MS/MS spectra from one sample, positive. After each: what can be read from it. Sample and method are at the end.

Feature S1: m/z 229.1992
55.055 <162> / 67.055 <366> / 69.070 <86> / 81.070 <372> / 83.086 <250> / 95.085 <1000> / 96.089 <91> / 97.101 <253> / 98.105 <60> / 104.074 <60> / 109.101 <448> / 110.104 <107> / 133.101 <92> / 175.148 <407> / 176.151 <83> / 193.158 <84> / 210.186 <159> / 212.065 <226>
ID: The ion is C13H26NO2+. What was isolated is the M+1 isotope of that ion. It comes off at 281 s.

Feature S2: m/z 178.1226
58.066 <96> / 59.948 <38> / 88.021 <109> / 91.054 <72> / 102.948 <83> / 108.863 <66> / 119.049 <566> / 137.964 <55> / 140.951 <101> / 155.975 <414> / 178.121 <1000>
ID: The ion is C11H16NO+. It comes off at 278 s.

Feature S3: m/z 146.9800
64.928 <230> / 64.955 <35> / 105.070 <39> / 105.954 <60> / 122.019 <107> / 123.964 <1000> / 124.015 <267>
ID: Likely inorganic or metal-containing ion. This scan alone may not settle the call. It comes off at 271 s.

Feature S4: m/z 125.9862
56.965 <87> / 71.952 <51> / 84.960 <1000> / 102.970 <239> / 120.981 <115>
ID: Reads as calcium adduct ion (CaC3H4NO2+). It comes off at 262 s.

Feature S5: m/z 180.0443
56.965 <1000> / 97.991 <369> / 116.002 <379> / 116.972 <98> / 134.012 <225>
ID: Reads as calcium adduct ion (CaC6H10N3O+). It comes off at 265 s.

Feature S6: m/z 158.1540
57.070 <133> C4H9+ (C5H11NO lost) / 75.945 <14> / 76.929 <17> / 76.933 <44> / 94.943 <13> / 102.091 <412> C5H12NO+ (C4H8 lost) / 116.107 <16> / 117.959 <154> / 135.970 <35> / 158.154 <1000> C9H20NO+ precursor
ID: Ion C9H20NO+, likely [M+H]+ of C9H19NO; structure open. It comes off at 274 s.

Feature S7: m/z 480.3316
54.964 <30> / 78.967 <28> / 309.245 <36> / 316.263 <776> C21H34NO+ (C6H12O5 lost) / 317.266 <64> / 480.330 <1000> C27H46NO6+ precursor
ID: Ion formula probably C27H46NO6+. Likely class: Steroids and steroid derivatives. It comes off at 283 s.

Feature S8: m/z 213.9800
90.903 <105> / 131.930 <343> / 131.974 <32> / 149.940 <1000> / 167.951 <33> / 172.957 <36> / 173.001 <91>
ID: Likely inorganic or metal-containing ion. It comes off at 287 s.

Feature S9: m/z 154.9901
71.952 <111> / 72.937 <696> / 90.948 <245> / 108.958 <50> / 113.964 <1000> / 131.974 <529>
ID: Likely inorganic or metal-containing ion. It comes off at 263 s.

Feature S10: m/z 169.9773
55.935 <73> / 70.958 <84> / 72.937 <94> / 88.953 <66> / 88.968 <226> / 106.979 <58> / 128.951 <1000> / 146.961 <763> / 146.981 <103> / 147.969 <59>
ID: Likely inorganic or metal-containing ion. It comes off at 274 s.

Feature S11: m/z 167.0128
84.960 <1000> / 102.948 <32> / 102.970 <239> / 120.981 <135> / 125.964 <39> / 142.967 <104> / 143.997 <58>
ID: Likely inorganic or metal-containing ion. It comes off at 277 s.

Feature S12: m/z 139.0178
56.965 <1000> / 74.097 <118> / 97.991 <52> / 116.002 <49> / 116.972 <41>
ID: Likely inorganic or metal-containing ion. It comes off at 264 s.

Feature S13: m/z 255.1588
57.070 <52> C4H9+ (C10H14O4 lost) / 84.960 <74> / 96.853 <42> / 99.866 <41> / 109.101 <309> C8H13+ (C6H10O4 lost) / 139.075 <108> C8H11O2+ (C6H12O2 lost) / 142.928 <45> / 149.133 <54> C11H17+ (C3H6O4 lost) / 151.148 <60> C11H19+ (C3H4O4 lost) / 164.019 <52> / 167.144 <73> C11H19O+ (C3H4O3 lost) / 193.158 <58> C13H21O+ (CH2O3 lost) / 195.138 <1000> C12H19O2+ (C2H4O2 lost) / 232.927 <98> / 250.939 <48>
ID: Ion C14H23O4+, likely [M+H]+ of C14H22O4; structure open. It comes off at 285 s.

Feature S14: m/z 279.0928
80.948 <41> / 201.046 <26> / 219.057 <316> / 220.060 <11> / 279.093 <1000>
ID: Ion formula probably C18H16OP+. It comes off at 284 s.

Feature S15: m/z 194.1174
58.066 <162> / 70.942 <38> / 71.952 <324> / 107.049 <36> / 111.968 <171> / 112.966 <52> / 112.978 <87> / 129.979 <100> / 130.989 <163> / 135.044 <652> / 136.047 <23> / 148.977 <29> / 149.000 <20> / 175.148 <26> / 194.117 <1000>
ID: Ion C11H16NO2+, likely [M]+ of C11H16NO2; structure open. It comes off at 282 s.

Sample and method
Acquired on: Q Exactive
Run type: blank
Method: C18 positive mode Q Exactive
Study: ONR Primary - Human-Plasma
Keywords: GNPS, metabolomics, sleep, humans
